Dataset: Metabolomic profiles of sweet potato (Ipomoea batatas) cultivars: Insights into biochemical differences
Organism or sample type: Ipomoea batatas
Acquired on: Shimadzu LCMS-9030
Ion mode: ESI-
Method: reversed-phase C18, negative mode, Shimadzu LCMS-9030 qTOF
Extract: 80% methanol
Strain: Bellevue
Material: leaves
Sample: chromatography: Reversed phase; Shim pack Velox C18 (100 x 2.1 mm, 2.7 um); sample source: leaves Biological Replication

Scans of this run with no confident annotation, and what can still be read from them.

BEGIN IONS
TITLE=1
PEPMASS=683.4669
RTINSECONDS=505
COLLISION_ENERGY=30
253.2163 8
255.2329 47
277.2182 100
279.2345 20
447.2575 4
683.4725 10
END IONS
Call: Likely formula C38H69O8P ([M-H]-, ion C38H68O8P-). Estimated probability 0.98.
Fragment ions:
- m/z 253.2163 C16H29O2-
- m/z 255.2329 C16H31O2-
- m/z 277.2182 C18H29O2-
- m/z 683.4725 C38H68O8P- precursor
Structure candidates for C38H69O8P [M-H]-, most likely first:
- 28% CCC=CCC=CCC=CCCCCCCCC(=O)OC(COC(=O)CCCCCCCCCCCCCCC)COP(=O)(O)OC
- 4% CCC=CCC=CCC=CCCCCCCCC(=O)OCC(COP(=O)(O)OC)OC(=O)CCCCCCCCCCCCCCC (in silico)
- 68% other

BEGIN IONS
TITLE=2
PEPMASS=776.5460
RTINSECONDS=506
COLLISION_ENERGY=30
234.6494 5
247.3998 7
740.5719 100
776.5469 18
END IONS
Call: Best ion formula, uncertain: C42H79ClNO9-. This ion alone may not settle the call.

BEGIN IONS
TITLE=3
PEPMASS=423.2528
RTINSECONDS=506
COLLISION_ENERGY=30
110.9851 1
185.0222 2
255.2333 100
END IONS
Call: Tentatively CCCCCCCCCCCCCCCC(=O)OCC(O)COP(=O)(O)OC or a related isomer (C20H41O7P, [M-H]-). Estimated probability 0.55.
Fragment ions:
- m/z 255.2333 C16H31O2-
Structure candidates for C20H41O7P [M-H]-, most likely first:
- 55% CCCCCCCCCCCCCCCC(=O)OCC(O)COP(=O)(O)OC
- 4% CCCCCCCCCCCCCCCC(=O)OC(CO)COP(=O)(O)OC (in silico)
- 4% (2-methoxy-3-phosphonooxypropyl) hexadecanoate, CCCCCCCCCCCCCCCC(=O)OCC(COP(=O)(O)O)OC
- 37% other

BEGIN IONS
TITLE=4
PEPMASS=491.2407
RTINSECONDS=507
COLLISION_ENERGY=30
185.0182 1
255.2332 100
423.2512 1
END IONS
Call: Likely formula C20H41O7P ([M-H+HCOONa]-, ion C21H41NaO9P-). This ion alone may not settle the call. Estimated probability 0.89.
Fragment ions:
- m/z 255.2332 C16H31O2-

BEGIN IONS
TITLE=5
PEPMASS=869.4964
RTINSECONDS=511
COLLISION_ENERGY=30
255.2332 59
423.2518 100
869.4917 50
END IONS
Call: Probably PI 34:2, C43H79O13P, as [M+Cl]-. This ion alone may not settle the call. Estimated probability 0.72.
Fragment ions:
- m/z 255.2332 C16H31O2-
- m/z 869.4917 C43H79ClO13P- precursor

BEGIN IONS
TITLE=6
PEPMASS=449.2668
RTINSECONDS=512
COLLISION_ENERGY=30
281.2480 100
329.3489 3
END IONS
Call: Likely formula C22H43O7P ([M-H]-, ion C22H42O7P-). A better scan would help confirm this. Estimated probability 0.93.
Fragment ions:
- m/z 281.2480 C18H33O2-
Structure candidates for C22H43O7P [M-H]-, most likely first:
- 43% CCCCCCCCC=CCCCCCCCC(=O)OCC(O)COP(=O)(O)OC
- 15% CCCCCCCCC=CCCCCCCCC(=O)OC(CO)COP(=O)(O)OC
- 4% (2-methoxy-3-phosphonooxypropyl) (Z)-octadec-9-enoate, CCCCCCCCC=CCCCCCCCC(=O)OCC(COP(=O)(O)O)OC
- 38% other

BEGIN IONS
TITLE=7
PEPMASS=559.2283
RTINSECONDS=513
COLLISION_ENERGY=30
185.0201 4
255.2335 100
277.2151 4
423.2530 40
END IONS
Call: Best ion formula, uncertain: C24H39F3O9P-. This ion alone may not settle the call. Estimated probability 0.69.
Fragment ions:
- m/z 255.2335 C16H31O2-
- m/z 277.2151 C16H28F3-

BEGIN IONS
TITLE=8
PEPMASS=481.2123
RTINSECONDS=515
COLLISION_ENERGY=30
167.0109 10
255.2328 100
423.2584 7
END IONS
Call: Likely formula C22H39O7P ([M+Cl]-, ion C22H39ClO7P-). This ion alone may not settle the call. Estimated probability 0.77.
Fragment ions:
- m/z 255.2328 C16H31O2-

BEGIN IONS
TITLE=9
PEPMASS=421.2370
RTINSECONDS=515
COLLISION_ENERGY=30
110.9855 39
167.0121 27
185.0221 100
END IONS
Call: Likely formula C20H39O7P ([M-H]-, ion C20H38O7P-). Likely class: Glycerophospholipids. Estimated probability 0.82.
Fragment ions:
- m/z 110.9855 CH4O4P-
- m/z 167.0121 C4H8O5P-
- m/z 185.0221 C4H10O6P-
Structure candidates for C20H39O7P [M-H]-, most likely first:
- 16% CCCCCCC=CCCCCCCCC(=O)OCC(O)COP(=O)(O)OC (in silico)
- 84% other

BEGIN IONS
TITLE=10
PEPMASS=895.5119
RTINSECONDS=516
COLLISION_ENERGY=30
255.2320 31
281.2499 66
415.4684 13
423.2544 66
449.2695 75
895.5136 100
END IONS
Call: Likely formula C22H41O7P ([2M-H]-, ion C44H81O14P2-). This ion alone may not settle the call. Estimated probability 0.84.
Fragment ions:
- m/z 255.2320 C16H31O2-
- m/z 423.2544 C27H35O4-
- m/z 449.2695 C29H37O4-
- m/z 895.5136 C44H81O14P2- precursor

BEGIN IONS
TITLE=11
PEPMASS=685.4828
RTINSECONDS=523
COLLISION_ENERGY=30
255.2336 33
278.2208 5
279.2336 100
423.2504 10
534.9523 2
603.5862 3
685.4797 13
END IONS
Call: Tentatively CCCCCCCC=CCCCCCCCC(=O)OCC(COP(=O)(O)OC)OC(=O)CCCCCCCC=CCCCCCCC or a related isomer (C38H71O8P, [M-H]-). Estimated probability 0.53.
Fragment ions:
- m/z 255.2336 C16H31O2-
- m/z 279.2336 C18H31O2-
- m/z 423.2504 C20H40O7P-
- m/z 685.4797 C38H70O8P- precursor
Structure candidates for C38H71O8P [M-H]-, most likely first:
- 13% CCCCCC=CCC=CCCCCCCCC(=O)OCC(COP(=O)(O)OC)OC(=O)CCCCCCCCCCCCCCC (in silico)
- 11% CCCCCCC=CCCCCCCCC(=O)OCC(COP(=O)(O)OC)OC(=O)CCCCCCCC=CCCCCCCCC
- 4% CCCCCCCC=CCCCCCCCC(=O)OCC(COP(=O)(O)OC)OC(=O)CCCCCCCC=CCCCCCCC
- 72% other

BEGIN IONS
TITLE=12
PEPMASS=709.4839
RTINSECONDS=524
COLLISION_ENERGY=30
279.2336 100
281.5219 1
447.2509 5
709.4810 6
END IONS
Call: Likely formula C40H71O8P ([M-H]-, ion C40H70O8P-). Estimated probability 0.98.
Fragment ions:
- m/z 279.2336 C18H31O2-
- m/z 447.2509 C22H40O7P-
- m/z 709.4810 C40H70O8P- precursor
Structure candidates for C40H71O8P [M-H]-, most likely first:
- 25% CCC=CCC=CCC=CCCCCCCCC(=O)OC(COC(=O)CCCCCCCC=CCCCCCCCC)COP(=O)(O)OC
- 7% CCC=CCC=CCC=CCCCCCCCCCC(=O)OC(COC(=O)CCCCCCCC=CCCCCCC)COP(=O)(O)OC
- 6% CCCCC=CCC=CCCCCCCCC(=O)OCC(COP(=O)(O)OCC)OC(=O)CCCCCCCC=CCC=CCCCCC
- 4% CCCC=CCC=CCCCCCCCC(=O)OCC(COP(=O)(O)OCCC)OC(=O)CCCCCCCC=CCC=CCCCCC
- 58% other

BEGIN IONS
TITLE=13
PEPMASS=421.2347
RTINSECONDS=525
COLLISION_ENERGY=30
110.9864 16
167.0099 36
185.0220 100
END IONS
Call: Likely formula C20H39O7P ([M-H]-, ion C20H38O7P-). Likely class: Glycerophospholipids. Estimated probability 0.82.
Fragment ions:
- m/z 185.0220 C4H10O6P-
Structure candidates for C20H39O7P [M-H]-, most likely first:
- 16% CCCCCCC=CCCCCCCCC(=O)OCC(O)COP(=O)(O)OC (in silico)
- 84% other

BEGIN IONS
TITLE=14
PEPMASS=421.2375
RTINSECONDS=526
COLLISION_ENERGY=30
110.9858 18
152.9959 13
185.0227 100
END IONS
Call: Likely formula C20H39O7P ([M-H]-, ion C20H38O7P-). Likely class: Glycerophospholipids. A better scan would help confirm this. Estimated probability 0.76.
Fragment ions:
- m/z 110.9858 CH4O4P-
- m/z 152.9959 C3H6O5P-
- m/z 185.0227 C4H10O6P-
Structure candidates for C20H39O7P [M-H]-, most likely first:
- 12% CCCCCCC=CCCCCCCCC(=O)OCC(O)COP(=O)(O)OC (in silico)
- 88% other

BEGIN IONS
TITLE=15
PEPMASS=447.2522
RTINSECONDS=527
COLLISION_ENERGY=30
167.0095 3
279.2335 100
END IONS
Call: Tentatively CCCCCC=CCC=CCCCCCCCC(=O)OCC(O)COP(=O)(O)OC or a related isomer (C22H41O7P, [M-H]-). Estimated probability 0.56.
Fragment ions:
- m/z 279.2335 C18H31O2-
Structure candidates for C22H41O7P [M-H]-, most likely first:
- 56% CCCCCC=CCC=CCCCCCCCC(=O)OCC(O)COP(=O)(O)OC
- 6% CCCCCC=CCC=CCCCCCCCC(=O)OC(CO)COP(=O)(O)OC (in silico)
- 38% other

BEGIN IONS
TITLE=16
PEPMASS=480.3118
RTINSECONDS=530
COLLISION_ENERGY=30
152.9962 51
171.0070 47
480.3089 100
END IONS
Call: Tentatively GP-NAE 18:0, CCCCCCCCCCCCCCCCCC(=O)NCCOP(=O)(O)OCC(O)CO or a related isomer (C23H48NO7P, [M-H]-). Estimated probability 0.51.
Fragment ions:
- m/z 152.9962 C3H6O5P-
- m/z 171.0070 C3H8O6P-
- m/z 480.3089 C23H47NO7P- precursor
Structure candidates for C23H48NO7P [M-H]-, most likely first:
- 48% GP-NAE 18:0, CCCCCCCCCCCCCCCCCC(=O)NCCOP(=O)(O)OCC(O)CO
- 5% CCCCCCCCCCCCCCCCCC(=O)C(CN)OP(=O)(O)OCC(O)CO
- 47% other
